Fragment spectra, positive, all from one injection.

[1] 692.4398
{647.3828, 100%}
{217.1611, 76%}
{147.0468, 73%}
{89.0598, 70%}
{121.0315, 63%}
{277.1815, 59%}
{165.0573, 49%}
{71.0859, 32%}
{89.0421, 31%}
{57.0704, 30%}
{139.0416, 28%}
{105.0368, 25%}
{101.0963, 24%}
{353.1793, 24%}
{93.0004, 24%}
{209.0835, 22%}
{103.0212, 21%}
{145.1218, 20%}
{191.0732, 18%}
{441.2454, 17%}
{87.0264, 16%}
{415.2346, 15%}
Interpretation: By mass alone: 89.0598 C4H9O2+, 71.0859 C5H11+, 57.0704 C4H9+. Commonly read as 89.0598 (polyethylene glycol unit), though other structures fit. No confident formula. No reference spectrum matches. Eluted at 17.6 min.

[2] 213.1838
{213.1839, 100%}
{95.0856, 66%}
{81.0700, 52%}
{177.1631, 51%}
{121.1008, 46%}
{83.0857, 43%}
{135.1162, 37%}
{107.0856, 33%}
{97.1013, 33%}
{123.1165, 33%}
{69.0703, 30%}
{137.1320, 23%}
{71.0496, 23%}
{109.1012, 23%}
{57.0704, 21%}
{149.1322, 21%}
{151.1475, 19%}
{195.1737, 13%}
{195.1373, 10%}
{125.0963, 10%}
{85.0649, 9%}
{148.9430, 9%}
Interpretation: Losses from the precursor: H2O to 195.1737, 2 H2O to 177.1631. Assigned ions: 177.1631 C13H21+, 135.1162 C10H15+, 107.0856 C8H11+, 95.0856 C7H11+, 83.0857 C6H11+, 81.0700 C6H9+. Ion C13H25O2+, likely [M+H]+ of C13H24O2; structure open. Eluted at 17.6 min.

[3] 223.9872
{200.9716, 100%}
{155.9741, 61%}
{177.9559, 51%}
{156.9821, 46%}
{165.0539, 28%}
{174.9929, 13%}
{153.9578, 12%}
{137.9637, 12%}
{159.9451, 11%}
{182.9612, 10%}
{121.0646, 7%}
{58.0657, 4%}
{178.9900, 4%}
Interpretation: Reads as inorganic or metal-containing ion. Eluted at 17.6 min.

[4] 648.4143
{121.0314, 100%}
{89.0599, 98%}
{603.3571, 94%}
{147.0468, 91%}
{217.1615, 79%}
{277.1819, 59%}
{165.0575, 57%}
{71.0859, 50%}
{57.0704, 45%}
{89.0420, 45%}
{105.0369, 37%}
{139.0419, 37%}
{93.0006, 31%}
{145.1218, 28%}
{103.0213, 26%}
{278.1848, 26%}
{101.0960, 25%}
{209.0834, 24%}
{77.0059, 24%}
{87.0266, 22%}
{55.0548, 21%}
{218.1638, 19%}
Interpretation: Fragment formulas: 603.3571 C28H59O9S2+, 217.1615 C12H25OS+, 165.0575 C6H13O3S+, 147.0468 C6H11O2S+, 121.0314 C4H9O2S+, 89.0599 C4H9O2+. Tentative composition C30H66NO9S2+. Eluted at 17.6 min.

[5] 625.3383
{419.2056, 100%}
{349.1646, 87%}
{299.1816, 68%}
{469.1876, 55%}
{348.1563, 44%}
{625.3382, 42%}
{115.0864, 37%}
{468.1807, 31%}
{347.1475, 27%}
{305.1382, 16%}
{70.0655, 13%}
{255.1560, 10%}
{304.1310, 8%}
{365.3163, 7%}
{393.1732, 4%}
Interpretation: By mass alone: 115.0864 C5H11N2O+, 70.0655 C4H8N+. No confident formula. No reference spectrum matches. Eluted at 17.6 min.

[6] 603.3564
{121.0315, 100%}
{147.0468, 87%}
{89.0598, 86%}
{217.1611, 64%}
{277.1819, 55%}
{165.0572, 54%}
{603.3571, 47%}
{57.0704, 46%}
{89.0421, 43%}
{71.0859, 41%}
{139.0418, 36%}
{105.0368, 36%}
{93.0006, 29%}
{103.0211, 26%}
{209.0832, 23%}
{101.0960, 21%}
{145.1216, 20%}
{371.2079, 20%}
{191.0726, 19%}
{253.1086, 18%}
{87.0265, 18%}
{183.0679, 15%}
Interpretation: By mass alone: 89.0598 C4H9O2+, 71.0859 C5H11+, 57.0704 C4H9+. Commonly read as 89.0598 (polyethylene glycol unit), though other structures fit. No confident formula. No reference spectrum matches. Eluted at 17.6 min.

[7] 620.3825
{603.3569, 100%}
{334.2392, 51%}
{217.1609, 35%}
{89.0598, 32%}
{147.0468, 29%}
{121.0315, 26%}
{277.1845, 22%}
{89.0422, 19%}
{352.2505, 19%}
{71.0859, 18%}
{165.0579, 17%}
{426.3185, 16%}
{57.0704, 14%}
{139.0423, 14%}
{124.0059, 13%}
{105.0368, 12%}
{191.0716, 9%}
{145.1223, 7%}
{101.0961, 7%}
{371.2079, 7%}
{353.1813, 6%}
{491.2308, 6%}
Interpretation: Losses from the precursor: NH3 to 603.3569. By mass alone: 89.0598 C4H9O2+, 71.0859 C5H11+, 57.0704 C4H9+. Commonly read as 89.0598 (polyethylene glycol unit), though other structures fit. No confident formula. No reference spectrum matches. Eluted at 17.7 min.

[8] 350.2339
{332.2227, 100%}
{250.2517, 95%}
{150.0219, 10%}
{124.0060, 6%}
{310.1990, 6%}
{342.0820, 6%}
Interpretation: Peaks explained: 250.2517 C17H32N+, 150.0219 C4H8NO3S+. Composition C17H36NO4S+; not identified further. May be an in-source fragment. Eluted at 17.7 min.

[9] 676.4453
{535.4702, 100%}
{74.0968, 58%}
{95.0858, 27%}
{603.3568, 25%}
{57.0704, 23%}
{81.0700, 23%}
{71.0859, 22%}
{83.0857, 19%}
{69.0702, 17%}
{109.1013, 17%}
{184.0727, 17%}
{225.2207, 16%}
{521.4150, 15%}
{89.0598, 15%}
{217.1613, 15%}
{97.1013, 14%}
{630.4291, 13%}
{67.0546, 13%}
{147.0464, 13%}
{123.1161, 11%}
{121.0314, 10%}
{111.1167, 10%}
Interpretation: By mass alone: 95.0858 C7H11+, 74.0968 C4H12N+, 57.0704 C4H9+. No confident formula. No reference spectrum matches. Eluted at 17.7 min.

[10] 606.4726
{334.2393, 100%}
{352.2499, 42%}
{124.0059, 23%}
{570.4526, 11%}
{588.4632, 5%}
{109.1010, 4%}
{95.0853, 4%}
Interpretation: Losses from the precursor: 2 H2O to 570.4526. Ion C33H68NO6S+, likely [M+H]+ of C33H67NO6S; structure open. Likely class: Fatty Acyls. Eluted at 17.7 min.
Possible structures for C33H67NO6S [M+H]+ (probability): CC(C)CCCCCCCCCCCC(O)C(=O)NC(CS(=O)(=O)O)C(O)CCCCCCCCCCCC(C)C (in silico) (7%) | CCCCCCCCCCCCCCC(O)C(=O)NC(CS(=O)(=O)O)C(O)CCCCCCCCCCCCCC (4%) | not listed (89%)

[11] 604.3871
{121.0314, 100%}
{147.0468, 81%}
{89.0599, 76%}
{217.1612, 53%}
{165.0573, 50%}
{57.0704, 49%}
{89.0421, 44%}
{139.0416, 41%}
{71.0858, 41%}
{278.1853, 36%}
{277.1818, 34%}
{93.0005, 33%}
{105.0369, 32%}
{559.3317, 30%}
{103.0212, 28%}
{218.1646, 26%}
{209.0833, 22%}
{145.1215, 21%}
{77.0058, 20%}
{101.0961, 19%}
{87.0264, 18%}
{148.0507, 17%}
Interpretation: Losses from the precursor: C2H7N to 559.3317. Tentative composition C27H58NO13+. This spectrum alone may not be enough to confirm it. Eluted at 17.7 min.

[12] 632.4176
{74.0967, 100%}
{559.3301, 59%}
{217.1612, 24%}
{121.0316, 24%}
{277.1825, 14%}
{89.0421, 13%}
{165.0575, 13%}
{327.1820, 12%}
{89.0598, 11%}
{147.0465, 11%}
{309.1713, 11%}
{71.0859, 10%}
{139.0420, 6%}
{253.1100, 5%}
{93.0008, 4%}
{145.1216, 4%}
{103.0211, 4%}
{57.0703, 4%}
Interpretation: By mass alone: 89.0598 C4H9O2+, 74.0967 C4H12N+, 71.0859 C5H11+. No confident formula. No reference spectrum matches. Eluted at 17.8 min.

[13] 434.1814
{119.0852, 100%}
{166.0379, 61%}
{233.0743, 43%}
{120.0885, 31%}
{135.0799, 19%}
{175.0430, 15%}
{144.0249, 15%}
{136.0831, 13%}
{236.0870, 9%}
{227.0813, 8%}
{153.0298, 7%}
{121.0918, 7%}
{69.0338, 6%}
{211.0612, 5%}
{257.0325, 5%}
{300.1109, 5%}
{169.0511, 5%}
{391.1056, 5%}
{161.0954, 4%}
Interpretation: By mass alone: 153.0298 C6H5N2O3+, 135.0799 C9H11O+, 119.0852 C9H11+. No confident formula. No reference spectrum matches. Eluted at 17.8 min.

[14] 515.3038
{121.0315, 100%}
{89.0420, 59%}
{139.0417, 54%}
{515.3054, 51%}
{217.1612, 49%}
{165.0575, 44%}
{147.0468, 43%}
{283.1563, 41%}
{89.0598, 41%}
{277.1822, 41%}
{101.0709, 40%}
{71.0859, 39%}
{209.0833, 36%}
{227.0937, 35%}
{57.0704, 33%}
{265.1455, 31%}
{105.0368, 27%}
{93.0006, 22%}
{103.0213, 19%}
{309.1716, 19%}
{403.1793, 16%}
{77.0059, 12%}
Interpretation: By mass alone: 101.0709 C4H9N2O+, 89.0598 C4H9O2+, 71.0859 C5H11+. Commonly read as 89.0598 (polyethylene glycol unit), though other structures fit. No confident formula. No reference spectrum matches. Eluted at 17.8 min.

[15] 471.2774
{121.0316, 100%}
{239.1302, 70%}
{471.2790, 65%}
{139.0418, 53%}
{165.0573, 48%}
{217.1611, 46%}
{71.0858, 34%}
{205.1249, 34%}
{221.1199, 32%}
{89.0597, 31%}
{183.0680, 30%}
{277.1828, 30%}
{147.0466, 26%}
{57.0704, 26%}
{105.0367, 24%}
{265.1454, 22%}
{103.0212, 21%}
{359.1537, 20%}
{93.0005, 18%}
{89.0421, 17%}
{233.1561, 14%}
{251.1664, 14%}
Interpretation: By mass alone: 89.0597 C4H9O2+, 71.0858 C5H11+, 57.0704 C4H9+. Commonly read as 89.0597 (polyethylene glycol unit), though other structures fit. No confident formula. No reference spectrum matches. Eluted at 17.8 min.

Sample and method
Source: Polaribacter dokdonensis
Acquired on: Q Exactive Plus
Preparation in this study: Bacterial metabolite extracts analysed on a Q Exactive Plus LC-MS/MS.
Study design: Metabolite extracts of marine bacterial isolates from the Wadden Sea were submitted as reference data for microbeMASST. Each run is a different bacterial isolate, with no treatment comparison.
Setting: Wadden Sea isolate
Material: bacterial metabolite extract
Project: microbeMASST submission MPI Bremen
